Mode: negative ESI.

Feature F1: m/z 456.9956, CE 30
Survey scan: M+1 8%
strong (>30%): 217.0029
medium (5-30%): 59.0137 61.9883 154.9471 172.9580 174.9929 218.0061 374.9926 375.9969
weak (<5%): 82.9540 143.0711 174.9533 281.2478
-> Likely metal adduct ion. Estimated probability 0.57. It comes off at 4.4 min.

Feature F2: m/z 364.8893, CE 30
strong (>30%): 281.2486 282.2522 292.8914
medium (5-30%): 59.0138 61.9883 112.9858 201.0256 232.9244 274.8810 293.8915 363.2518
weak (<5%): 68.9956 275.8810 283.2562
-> Likely inorganic or metal-containing ion. This scan alone may not settle the call. Estimated probability 0.78. The spectrum may be mixed. It comes off at 4.5 min.

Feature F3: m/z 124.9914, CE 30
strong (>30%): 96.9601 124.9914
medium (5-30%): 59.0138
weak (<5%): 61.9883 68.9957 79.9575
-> [M-H]- of C2H6O4S, probably Ethyl sulfate, CCOS(=O)(=O)O. Class: Organic sulfuric acids and derivatives. Estimated probability 0.88. It comes off at 4.5 min.
Chance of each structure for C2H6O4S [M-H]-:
  Ethyl sulfate, CCOS(=O)(=O)O, p=0.88
  not listed, p=0.12
Fragment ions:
  59.0138 C2H3O2- (H2O2S lost)
  96.9601 HO4S- hydrogen sulfate
  124.9914 C2H5O4S- precursor

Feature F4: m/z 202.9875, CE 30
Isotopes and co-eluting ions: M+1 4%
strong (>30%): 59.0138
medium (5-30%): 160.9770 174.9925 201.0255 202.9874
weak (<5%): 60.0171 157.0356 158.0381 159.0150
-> Formula candidates: C3H9O6P2- 0.40. Neutral losses: CO to 174.9925. Small ions: 59.0138 C2H3O2-. It comes off at 4.2 min.

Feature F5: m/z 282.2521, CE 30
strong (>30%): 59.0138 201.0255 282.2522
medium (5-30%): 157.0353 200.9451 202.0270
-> Best ion formula, uncertain: C18H33O2-. The selected precursor is its M+1 isotope peak. The spectrum may be mixed. It comes off at 4.4 min.

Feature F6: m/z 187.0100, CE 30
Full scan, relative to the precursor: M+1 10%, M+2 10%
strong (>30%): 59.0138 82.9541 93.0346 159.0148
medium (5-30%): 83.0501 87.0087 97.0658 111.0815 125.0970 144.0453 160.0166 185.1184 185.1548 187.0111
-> Neutral losses: CO to 159.0148. It comes off at 4.3 min.

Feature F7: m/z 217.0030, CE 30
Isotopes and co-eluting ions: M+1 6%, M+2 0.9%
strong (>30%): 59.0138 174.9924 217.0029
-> Neutral losses: C2H2O to 174.9924. Small ions: 59.0138 C2H3O2-. It comes off at 4.2 min.

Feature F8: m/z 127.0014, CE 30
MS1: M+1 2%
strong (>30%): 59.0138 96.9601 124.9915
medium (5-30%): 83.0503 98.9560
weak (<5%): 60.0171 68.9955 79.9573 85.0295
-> Small ions: 59.0138 C2H3O2-. It comes off at 4.3 min.

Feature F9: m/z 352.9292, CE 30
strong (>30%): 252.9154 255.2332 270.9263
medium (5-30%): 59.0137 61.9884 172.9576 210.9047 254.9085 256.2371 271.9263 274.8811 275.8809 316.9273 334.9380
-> Likely inorganic or metal-containing ion. Estimated probability 0.80. It comes off at 4.1 min.

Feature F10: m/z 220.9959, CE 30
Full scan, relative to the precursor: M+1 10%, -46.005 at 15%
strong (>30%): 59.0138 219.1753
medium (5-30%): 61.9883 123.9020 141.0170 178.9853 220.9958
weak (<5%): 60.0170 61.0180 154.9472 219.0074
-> Neutral losses: C2H2O to 178.9853. Small ions: 59.0138 C2H3O2-. It comes off at 4.2 min.

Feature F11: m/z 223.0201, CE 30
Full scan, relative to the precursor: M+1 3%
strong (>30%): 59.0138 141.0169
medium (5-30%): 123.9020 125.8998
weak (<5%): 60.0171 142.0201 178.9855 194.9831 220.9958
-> Reads as salt cluster ion (C6H9O6Na2-). Estimated probability 0.97. It comes off at 4.4 min.

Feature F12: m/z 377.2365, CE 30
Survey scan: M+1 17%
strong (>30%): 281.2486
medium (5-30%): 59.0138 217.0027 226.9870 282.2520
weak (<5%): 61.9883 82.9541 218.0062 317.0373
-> Formula candidates: C19H37O5S- 0.09. Small ions: 59.0138 C2H3O2-. It comes off at 4.4 min.

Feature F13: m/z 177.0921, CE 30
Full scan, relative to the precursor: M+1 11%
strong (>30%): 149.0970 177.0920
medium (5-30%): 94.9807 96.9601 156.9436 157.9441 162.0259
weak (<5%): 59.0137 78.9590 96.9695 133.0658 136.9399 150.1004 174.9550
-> Ion C11H13O2-, likely [M-H]- of C11H14O2; structure open. It comes off at 4.3 min.

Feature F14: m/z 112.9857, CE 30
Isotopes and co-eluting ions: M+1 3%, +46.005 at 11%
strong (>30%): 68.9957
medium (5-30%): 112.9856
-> [M-H]- of C2HF3O2; best candidate, uncertain: Trifluoroacetic acid, O=C(O)C(F)(F)F. Class: Carboxylic acids and derivatives. Estimated probability 0.69. It comes off at 4.4 min.
Chance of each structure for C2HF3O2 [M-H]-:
  Trifluoroacetic acid, O=C(O)C(F)(F)F, p=0.69
  not listed, p=0.31
Fragment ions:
  68.9957 CF3- (CO2 lost)
  112.9856 C2F3O2- precursor

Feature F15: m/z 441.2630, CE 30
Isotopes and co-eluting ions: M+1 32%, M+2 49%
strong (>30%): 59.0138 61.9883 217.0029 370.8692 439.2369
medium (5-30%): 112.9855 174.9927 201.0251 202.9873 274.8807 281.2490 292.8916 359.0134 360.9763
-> Small ions: 59.0138 C2H3O2-. It comes off at 4.5 min.

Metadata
Organism: Homo sapiens
Acquired on: Thermo Q Exactive Orbitrap
Material: blood serum
Clinical group: healthy control
Treatment: placebo
Sample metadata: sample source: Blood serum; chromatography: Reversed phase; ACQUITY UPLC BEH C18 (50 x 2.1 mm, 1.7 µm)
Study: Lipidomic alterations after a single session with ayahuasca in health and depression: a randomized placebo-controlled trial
